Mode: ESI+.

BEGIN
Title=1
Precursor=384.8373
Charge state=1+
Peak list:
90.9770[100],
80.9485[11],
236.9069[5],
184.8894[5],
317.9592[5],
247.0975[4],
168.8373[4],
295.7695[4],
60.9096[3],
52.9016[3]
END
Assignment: Likely inorganic or metal-containing ion. (p = 0.65). Elutes at 6.7 min.

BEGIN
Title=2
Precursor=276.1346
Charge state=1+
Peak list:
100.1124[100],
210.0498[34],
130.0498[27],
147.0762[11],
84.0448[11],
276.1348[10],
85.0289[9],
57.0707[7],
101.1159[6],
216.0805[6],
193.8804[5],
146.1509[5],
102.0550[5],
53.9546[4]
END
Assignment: Small ions: 130.0498 C5H8NO3+, 100.1124 C6H14N+, 84.0448 C4H6NO+. Elutes at 0.5 min.

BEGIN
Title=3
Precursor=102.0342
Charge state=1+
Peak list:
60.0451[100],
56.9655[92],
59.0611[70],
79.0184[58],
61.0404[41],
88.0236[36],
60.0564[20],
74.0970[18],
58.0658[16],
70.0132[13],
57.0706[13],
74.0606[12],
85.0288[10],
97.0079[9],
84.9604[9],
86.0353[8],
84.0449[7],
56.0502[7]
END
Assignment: No confident match or formula. Elutes at 8.7 min.

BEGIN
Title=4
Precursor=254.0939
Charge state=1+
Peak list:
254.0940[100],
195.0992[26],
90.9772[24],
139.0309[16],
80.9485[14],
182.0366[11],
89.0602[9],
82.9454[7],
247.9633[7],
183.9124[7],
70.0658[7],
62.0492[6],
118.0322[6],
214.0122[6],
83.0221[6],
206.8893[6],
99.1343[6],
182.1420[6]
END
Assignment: The ion is C13H17ClNO2+. Another ion of the same compound would help confirm this. Elutes at 2.5 min.

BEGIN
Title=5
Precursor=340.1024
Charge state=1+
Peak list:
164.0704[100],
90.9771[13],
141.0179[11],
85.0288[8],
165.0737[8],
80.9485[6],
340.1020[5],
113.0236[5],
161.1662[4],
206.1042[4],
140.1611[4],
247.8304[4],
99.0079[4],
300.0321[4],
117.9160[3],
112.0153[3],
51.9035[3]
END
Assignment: Neutral losses: C6H8O6 to 164.0704. Ranked ion formulas (unconfirmed): C15H18NO8+ (score 0.89, explains 50%). If C15H18NO8+: main product ions: 164.0704 C9H10NO2+, 141.0179 C6H5O4+, 113.0236 C5H5O3+, 85.0288 C4H5O2+. Elutes at 2.4 min.

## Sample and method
Organism: Homo sapiens
Acquired on: Q Exactive
Material: blood plasma
Project: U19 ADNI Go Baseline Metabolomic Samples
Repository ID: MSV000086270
